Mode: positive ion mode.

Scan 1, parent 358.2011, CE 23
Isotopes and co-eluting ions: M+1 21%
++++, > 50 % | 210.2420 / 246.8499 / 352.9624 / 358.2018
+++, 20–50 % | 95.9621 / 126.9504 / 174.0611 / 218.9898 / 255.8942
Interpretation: Ion formula probably C21H28NO4+. A better scan would help confirm this. Retention 12.4 min.

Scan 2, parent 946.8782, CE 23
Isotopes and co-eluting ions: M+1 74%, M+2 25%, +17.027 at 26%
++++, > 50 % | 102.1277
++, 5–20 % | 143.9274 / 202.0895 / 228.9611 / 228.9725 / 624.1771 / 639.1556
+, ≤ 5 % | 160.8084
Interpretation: Composition C60H116NO6+; not identified further. A better scan would help confirm this. Retention 12.3 min.

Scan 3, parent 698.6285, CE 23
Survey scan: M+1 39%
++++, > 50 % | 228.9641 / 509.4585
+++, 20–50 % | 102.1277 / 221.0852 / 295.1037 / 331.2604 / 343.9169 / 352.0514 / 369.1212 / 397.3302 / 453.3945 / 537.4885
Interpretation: Composition C42H84NO6+; not identified further. Retention 12.4 min.

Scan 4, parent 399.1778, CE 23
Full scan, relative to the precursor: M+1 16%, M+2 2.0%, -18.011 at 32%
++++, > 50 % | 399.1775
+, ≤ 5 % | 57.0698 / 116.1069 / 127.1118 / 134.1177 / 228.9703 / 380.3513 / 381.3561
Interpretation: Ion formula probably C21H28NaO6+. This ion alone may not settle the call. Retention 12.3 min.

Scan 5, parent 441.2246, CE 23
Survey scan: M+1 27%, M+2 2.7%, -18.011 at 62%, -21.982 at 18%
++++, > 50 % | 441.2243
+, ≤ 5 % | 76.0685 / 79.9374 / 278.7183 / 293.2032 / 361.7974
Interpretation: Ion formula probably C24H34NaO6+. This ion alone may not settle the call. Retention 12.4 min.

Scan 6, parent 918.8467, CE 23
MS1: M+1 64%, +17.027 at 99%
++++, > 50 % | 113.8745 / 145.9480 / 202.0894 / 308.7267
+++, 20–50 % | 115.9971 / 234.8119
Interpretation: Ion formula probably C58H112NO6+. Much of the strong signal is not assigned to this ion. Retention 12.3 min.

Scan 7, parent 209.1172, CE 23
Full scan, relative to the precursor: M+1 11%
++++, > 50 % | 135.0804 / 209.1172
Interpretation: Ion C12H17O3+, likely [M+H]+ of C12H16O3; structure open. Retention 12.2 min.
Peaks:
- 135.0804 = C9H11O+ (C3H6O2 lost)
- 209.1172 = precursor

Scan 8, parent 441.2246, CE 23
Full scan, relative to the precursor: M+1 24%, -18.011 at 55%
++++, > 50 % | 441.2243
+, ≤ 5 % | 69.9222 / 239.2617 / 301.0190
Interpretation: Ion formula probably C24H34NaO6+. This ion alone may not settle the call. Retention 12.2 min.

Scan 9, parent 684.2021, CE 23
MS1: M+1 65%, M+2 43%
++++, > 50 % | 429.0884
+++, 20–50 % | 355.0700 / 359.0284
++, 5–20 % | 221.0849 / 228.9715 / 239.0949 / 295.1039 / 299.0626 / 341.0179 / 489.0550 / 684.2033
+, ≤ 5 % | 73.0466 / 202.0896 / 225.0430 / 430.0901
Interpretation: Reads as siloxane background ion. Retention 12.3 min.

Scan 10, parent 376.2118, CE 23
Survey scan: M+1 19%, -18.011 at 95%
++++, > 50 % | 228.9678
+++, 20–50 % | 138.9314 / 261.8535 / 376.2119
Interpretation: Ion formula probably C21H30NO5+. A better scan would help confirm this. Much of the strong signal is not assigned to this ion. Retention 12.4 min.

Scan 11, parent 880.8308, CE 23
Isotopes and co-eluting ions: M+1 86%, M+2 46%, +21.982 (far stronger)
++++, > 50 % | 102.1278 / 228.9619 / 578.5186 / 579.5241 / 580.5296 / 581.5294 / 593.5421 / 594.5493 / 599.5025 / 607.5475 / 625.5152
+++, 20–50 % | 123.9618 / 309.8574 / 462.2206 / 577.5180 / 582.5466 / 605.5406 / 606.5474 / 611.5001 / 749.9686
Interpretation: Ion formula probably C55H110NO6+. Retention 12.4 min.

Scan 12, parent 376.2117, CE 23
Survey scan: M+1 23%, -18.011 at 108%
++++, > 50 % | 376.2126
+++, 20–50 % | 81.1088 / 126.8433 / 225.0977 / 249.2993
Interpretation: Ion formula probably C21H30NO5+. A better scan would help confirm this. Much of the strong signal is not assigned to this ion. Retention 12.2 min.

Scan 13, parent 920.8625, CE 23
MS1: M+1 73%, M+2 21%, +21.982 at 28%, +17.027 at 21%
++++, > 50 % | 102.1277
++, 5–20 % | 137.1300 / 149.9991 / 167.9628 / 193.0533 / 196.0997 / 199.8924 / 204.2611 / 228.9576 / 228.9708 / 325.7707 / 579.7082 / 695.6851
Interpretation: Ion formula probably C58H114NO6+. Retention 12.2 min.

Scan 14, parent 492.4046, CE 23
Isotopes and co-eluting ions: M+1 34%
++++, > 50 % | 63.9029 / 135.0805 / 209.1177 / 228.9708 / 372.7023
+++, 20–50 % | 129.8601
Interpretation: Ion formula probably C30H54NO4+. A better scan would help confirm this. Much of the strong signal is not assigned to this ion. Retention 12.2 min.

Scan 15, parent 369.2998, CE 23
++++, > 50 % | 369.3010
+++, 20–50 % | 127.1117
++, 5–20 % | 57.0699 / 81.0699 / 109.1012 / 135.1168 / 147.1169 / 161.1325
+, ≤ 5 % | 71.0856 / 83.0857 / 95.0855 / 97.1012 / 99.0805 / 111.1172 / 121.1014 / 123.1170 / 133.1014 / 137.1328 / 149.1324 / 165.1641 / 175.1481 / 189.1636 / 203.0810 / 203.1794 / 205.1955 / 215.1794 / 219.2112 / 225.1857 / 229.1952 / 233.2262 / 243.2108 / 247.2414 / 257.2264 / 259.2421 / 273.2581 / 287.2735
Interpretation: Ion formula probably C22H41O4+. The spectrum may be mixed. Retention 12.2 min.
Peaks:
- 57.0699 = C4H9+
- 71.0856 = C5H11+
- 81.0699 = C6H9+
- 83.0857 = C6H11+
- 95.0855 = C7H11+
- 97.1012 = C7H13+
- 99.0805 = C6H11O+
- 109.1012 = C8H13+
- 111.1172 = C8H15+
- 121.1014 = C9H13+
- 123.1170 = C9H15+
- 127.1117 = C8H15O+
- 133.1014 = C10H13+
- 135.1168 = C10H15+
- 137.1328 = C10H17+
- 147.1169 = C11H15+
- 149.1324 = C11H17+
- 161.1325 = C12H17+
- 165.1641 = C12H21+
- 175.1481 = C13H19+ (C9H22O4 lost)
- 189.1636 = C14H21+ (C8H20O4 lost)
- 205.1955 = C15H25+ (C7H16O4 lost)
- 219.2112 = C16H27+ (C6H14O4 lost)
- 225.1857 = C14H25O2+ (C8H16O2 lost)
- 233.2262 = C17H29+ (C5H12O4 lost)
- 247.2414 = C18H31+ (C4H10O4 lost)
- 257.2264 = C19H29+ (C3H12O4 lost)
- 259.2421 = C19H31+ (C3H10O4 lost)
- 273.2581 = C20H33+ (C2H8O4 lost)
- 287.2735 = C21H35+ (CH6O4 lost)
- 369.3010 = precursor

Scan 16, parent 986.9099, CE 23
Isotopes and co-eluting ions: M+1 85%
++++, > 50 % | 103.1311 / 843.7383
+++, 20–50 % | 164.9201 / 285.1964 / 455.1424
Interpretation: Ion formula probably C63H120NO6+. Much of the strong signal is not assigned to this ion. Retention 12.4 min.

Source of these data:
Organism: Homo sapiens
Acquired on: Thermo Orbitrap Exploris 240
Study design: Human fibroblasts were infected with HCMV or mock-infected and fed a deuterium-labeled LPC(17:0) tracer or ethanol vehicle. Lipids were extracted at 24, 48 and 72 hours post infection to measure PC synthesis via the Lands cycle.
Material: cultured fibroblast cells
Time: 24 hours post infection
Treatment: HCMV infection (TB40/E-GFP)
Strain: HFF-hTERT fibroblasts
Run details: sample source: Primary human fibroblast cells (HFF)
Title: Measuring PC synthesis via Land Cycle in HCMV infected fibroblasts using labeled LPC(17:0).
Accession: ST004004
